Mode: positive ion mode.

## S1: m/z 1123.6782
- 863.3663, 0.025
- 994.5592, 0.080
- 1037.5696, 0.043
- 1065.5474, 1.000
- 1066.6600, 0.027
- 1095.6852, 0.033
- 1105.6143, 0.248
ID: Best ion formula, uncertain: C60H92N8NaO11+. Much of the strong signal is not assigned to this ion. Retention time: 44.1 min. Collision energy 35.

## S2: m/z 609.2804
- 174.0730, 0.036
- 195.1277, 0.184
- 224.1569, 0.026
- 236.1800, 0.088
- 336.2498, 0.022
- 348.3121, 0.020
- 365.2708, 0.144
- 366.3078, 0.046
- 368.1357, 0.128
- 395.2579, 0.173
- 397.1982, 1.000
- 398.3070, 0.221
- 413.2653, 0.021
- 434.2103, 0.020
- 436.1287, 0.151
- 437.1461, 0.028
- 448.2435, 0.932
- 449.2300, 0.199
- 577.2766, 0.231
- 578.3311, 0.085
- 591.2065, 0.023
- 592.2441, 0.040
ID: Best ion formula, uncertain: C33H41N2O9+. A better scan would help confirm this. Retention time: 44.2 min. Collision energy 35.

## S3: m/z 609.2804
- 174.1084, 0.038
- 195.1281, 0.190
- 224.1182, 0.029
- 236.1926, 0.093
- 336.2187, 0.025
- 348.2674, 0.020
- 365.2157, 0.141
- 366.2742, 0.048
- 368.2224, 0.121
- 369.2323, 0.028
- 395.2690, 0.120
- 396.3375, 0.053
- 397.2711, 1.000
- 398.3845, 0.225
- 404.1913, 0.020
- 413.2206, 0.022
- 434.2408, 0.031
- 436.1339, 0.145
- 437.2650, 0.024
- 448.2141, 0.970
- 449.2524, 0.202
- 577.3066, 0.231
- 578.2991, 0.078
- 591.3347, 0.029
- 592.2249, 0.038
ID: Best ion formula, uncertain: C33H41N2O9+. A better scan would help confirm this. Retention time: 44.1 min. Collision energy 35.

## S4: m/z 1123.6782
- 863.5920, 0.029
- 994.5115, 0.070
- 1037.5603, 0.044 (C54H78N8NaO11+)
- 1065.6099, 1.000
- 1066.5732, 0.026
- 1095.5555, 0.032
- 1105.5718, 0.245
ID: Ion C60H92N8NaO11+, likely [M+Na]+ of C60H92N8O11; structure open. A better scan would help confirm this. Retention time: 44.2 min. Collision energy 35.
Candidates for C60H92N8O11 [M+Na]+, with the chance of each: Aureobasidin A, CCC(C)C1NC(=O)C2CCCN2C(=O)C(Cc2ccccc2)N(C)C(=O)C(Cc2ccccc2)NC(=O)C(C(C)C)N(C)C(=O)C(C(C)CC)OC(=O)C(C(C)(C)O)N(C)C(=O)C(CC(C)C)NC(=O)C(C(C)C)N(C)C1=O, p=0.26 | something else, p=0.74

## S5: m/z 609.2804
- 174.1120, 0.024
- 195.0419, 0.176 (C8H7N2O4+)
- 224.1434, 0.030
- 236.1365, 0.094
- 336.1478, 0.026
- 348.2831, 0.020
- 365.1638, 0.127
- 366.1987, 0.049
- 368.1608, 0.108
- 395.2072, 0.153 (C21H31O7+)
- 396.3097, 0.048
- 397.2706, 1.000
- 398.2875, 0.212 (C29H36N+)
- 413.3124, 0.022
- 434.1744, 0.026
- 436.1205, 0.131
- 437.1605, 0.026
- 448.2244, 0.947
- 449.2159, 0.199 (C24H33O8+)
- 577.3099, 0.243
- 578.3242, 0.079
- 591.3063, 0.024
- 592.2838, 0.029
ID: Best ion formula, uncertain: C33H41N2O9+. A better scan would help confirm this. Retention time: 44.1 min. Collision energy 35.

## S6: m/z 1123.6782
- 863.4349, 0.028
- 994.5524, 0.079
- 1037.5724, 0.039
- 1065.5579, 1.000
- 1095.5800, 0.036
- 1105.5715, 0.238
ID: Best ion formula, uncertain: C60H92N8NaO11+. A better scan would help confirm this. Much of the strong signal is not assigned to this ion. Retention time: 44.2 min. Collision energy 35.

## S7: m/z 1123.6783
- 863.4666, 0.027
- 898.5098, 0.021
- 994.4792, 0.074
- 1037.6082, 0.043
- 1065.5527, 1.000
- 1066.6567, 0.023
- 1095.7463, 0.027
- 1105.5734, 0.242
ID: Best ion formula, uncertain: C60H92N8NaO11+. A better scan would help confirm this. Much of the strong signal is not assigned to this ion. Retention time: 44.0 min. Collision energy 35.

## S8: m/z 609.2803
- 174.0371, 0.027
- 192.1570, 0.021
- 195.0882, 0.169
- 224.1426, 0.025
- 236.1220, 0.085
- 336.2605, 0.020
- 348.0896, 0.022
- 365.2648, 0.106
- 366.2709, 0.044
- 368.1558, 0.100
- 369.3318, 0.024
- 395.2357, 0.145
- 397.2114, 1.000 (C23H29N2O4+)
- 398.2535, 0.204
- 434.1154, 0.021
- 436.1649, 0.125
- 437.2543, 0.025
- 448.1861, 0.922
- 449.2060, 0.229 (C26H29N2O5+)
- 560.3332, 0.024
- 577.2292, 0.220
- 578.3323, 0.083
- 591.2019, 0.025
- 592.3566, 0.040
ID: [M+H]+ of C33H40N2O9; best candidate, uncertain: Reserpine, COC(=O)C1C2CC3c4[nH]c5cc(OC)ccc5c4CCN3CC2CC(OC(=O)c2cc(OC)c(OC)c(OC)c2)C1OC. Retention time: 44.2 min. Collision energy 35.
Candidates for C33H40N2O9 [M+H]+, with the chance of each: Reserpine, COC(=O)C1C2CC3c4[nH]c5cc(OC)ccc5c4CCN3CC2CC(OC(=O)c2cc(OC)c(OC)c(OC)c2)C1OC, p=0.56 | Methoserpidine, COC(=O)C1C2CC3c4[nH]c5ccc(OC)cc5c4CCN3CC2CC(OC(=O)c2cc(OC)c(OC)c(OC)c2)C1OC, p=0.26 | something else, p=0.18

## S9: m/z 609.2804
- 174.1012, 0.028
- 195.0816, 0.177 (C14H11O+)
- 224.1610, 0.026
- 236.1054, 0.078 (C16H14NO+)
- 336.2495, 0.022
- 348.3411, 0.023
- 365.2457, 0.115
- 366.2833, 0.054
- 368.2034, 0.110
- 369.3585, 0.021
- 380.2699, 0.021
- 395.2839, 0.151
- 397.1880, 1.000
- 398.2763, 0.207
- 434.1990, 0.031
- 436.1331, 0.130
- 437.2305, 0.026
- 448.2103, 0.931 (C27H30NO5+)
- 449.2488, 0.197
- 577.2654, 0.220
- 578.3719, 0.084
- 591.2856, 0.023
- 592.2484, 0.038
ID: [M+H]+ of C33H40N2O9; a weak lead is Reserpine, COC(=O)C1C2CC3c4[nH]c5cc(OC)ccc5c4CCN3CC2CC(OC(=O)c2cc(OC)c(OC)c(OC)c2)C1OC or something close to it. A better scan would help confirm this. Retention time: 44.2 min. Collision energy 35.
Candidates for C33H40N2O9 [M+H]+, with the chance of each: Reserpine, COC(=O)C1C2CC3c4[nH]c5cc(OC)ccc5c4CCN3CC2CC(OC(=O)c2cc(OC)c(OC)c(OC)c2)C1OC, p=0.40 | Methoserpidine, COC(=O)C1C2CC3c4[nH]c5ccc(OC)cc5c4CCN3CC2CC(OC(=O)c2cc(OC)c(OC)c(OC)c2)C1OC, p=0.13 | something else, p=0.47

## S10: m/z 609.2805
- 174.1275, 0.031
- 195.0671, 0.170
- 224.1041, 0.028
- 236.1747, 0.087
- 348.2313, 0.022
- 365.2189, 0.149
- 366.2789, 0.041 (C25H36NO+)
- 368.1130, 0.109 (C20H18NO6+)
- 369.2486, 0.025
- 395.2749, 0.119 (C30H35+)
- 397.1603, 0.932 (C18H25N2O8+)
- 398.3154, 0.194
- 404.1695, 0.023
- 434.3694, 0.022
- 436.2347, 0.124 (C23H34NO7+)
- 437.2850, 0.021
- 448.2361, 1.000
- 449.2106, 0.185
- 577.2897, 0.236
- 578.3083, 0.073
- 591.3339, 0.023
- 592.2076, 0.032
ID: [M+H]+ of C33H40N2O9; best candidate, uncertain: Reserpine, COC(=O)C1C2CC3c4[nH]c5cc(OC)ccc5c4CCN3CC2CC(OC(=O)c2cc(OC)c(OC)c(OC)c2)C1OC. A better scan would help confirm this. Retention time: 44.1 min. Collision energy 35.
Candidates for C33H40N2O9 [M+H]+, with the chance of each: Reserpine, COC(=O)C1C2CC3c4[nH]c5cc(OC)ccc5c4CCN3CC2CC(OC(=O)c2cc(OC)c(OC)c(OC)c2)C1OC, p=0.52 | Methoserpidine, COC(=O)C1C2CC3c4[nH]c5ccc(OC)cc5c4CCN3CC2CC(OC(=O)c2cc(OC)c(OC)c(OC)c2)C1OC, p=0.21 | something else, p=0.27

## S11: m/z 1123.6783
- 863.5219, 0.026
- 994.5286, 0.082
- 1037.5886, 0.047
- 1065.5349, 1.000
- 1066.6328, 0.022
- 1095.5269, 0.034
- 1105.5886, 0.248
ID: Best ion formula, uncertain: C60H92N8NaO11+. A better scan would help confirm this. Much of the strong signal is not assigned to this ion. Retention time: 44.1 min. Collision energy 35.

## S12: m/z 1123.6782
- 994.5302, 0.078 (C52H73N7NaO11+)
- 1037.6284, 0.041
- 1065.5936, 1.000 (C56H82N8NaO11+)
- 1095.5945, 0.037
- 1105.6146, 0.250
ID: Ion C60H92N8NaO11+, likely [M+Na]+ of C60H92N8O11; structure open. A better scan would help confirm this. Retention time: 44.2 min. Collision energy 35.
Candidates for C60H92N8O11 [M+Na]+, with the chance of each: Aureobasidin A, CCC(C)C1NC(=O)C2CCCN2C(=O)C(Cc2ccccc2)N(C)C(=O)C(Cc2ccccc2)NC(=O)C(C(C)C)N(C)C(=O)C(C(C)CC)OC(=O)C(C(C)(C)O)N(C)C(=O)C(CC(C)C)NC(=O)C(C(C)C)N(C)C1=O, p=0.26 | something else, p=0.74

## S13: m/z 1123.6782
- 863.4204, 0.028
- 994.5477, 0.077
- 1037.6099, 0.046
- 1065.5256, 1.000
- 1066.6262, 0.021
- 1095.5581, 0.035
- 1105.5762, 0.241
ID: Best ion formula, uncertain: C60H92N8NaO11+. A better scan would help confirm this. Much of the strong signal is not assigned to this ion. Retention time: 44.1 min. Collision energy 35.

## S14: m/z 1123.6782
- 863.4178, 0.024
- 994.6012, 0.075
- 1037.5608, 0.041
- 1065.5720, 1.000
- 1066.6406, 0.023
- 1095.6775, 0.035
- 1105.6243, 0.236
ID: Best ion formula, uncertain: C60H92N8NaO11+. A better scan would help confirm this. Much of the strong signal is not assigned to this ion. Retention time: 44.1 min. Collision energy 35.

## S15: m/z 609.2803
- 174.1984, 0.030
- 195.0613, 0.181 (C5H11N2O6+)
- 224.0627, 0.028
- 236.0946, 0.086
- 336.2160, 0.020
- 348.3322, 0.023
- 365.2057, 0.155 (C19H29N2O5+)
- 366.3385, 0.046
- 368.1622, 0.113
- 369.1640, 0.024
- 395.2462, 0.138
- 397.2162, 1.000
- 398.2228, 0.242
- 434.2345, 0.028
- 436.1152, 0.127
- 437.1428, 0.030
- 448.2411, 0.957
- 449.2261, 0.201
- 577.2307, 0.256
- 578.2656, 0.074
- 591.2526, 0.028
- 592.2845, 0.032
ID: [M+H]+ of C33H40N2O9; best candidate, uncertain: Reserpine, COC(=O)C1C2CC3c4[nH]c5cc(OC)ccc5c4CCN3CC2CC(OC(=O)c2cc(OC)c(OC)c(OC)c2)C1OC. Retention time: 44.0 min. Collision energy 35.
Candidates for C33H40N2O9 [M+H]+, with the chance of each: Reserpine, COC(=O)C1C2CC3c4[nH]c5cc(OC)ccc5c4CCN3CC2CC(OC(=O)c2cc(OC)c(OC)c(OC)c2)C1OC, p=0.56 | Methoserpidine, COC(=O)C1C2CC3c4[nH]c5ccc(OC)cc5c4CCN3CC2CC(OC(=O)c2cc(OC)c(OC)c(OC)c2)C1OC, p=0.18 | something else, p=0.26

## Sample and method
Source given for the study: Cucurbita maxima
Instrument: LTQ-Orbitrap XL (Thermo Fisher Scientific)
Sample: isolate: KDRI2022_SE67_CM0001; organism: Cucurbita maxima; treatment: raw; tissue: fruit
Project: LC-MS analysis of boiled squash
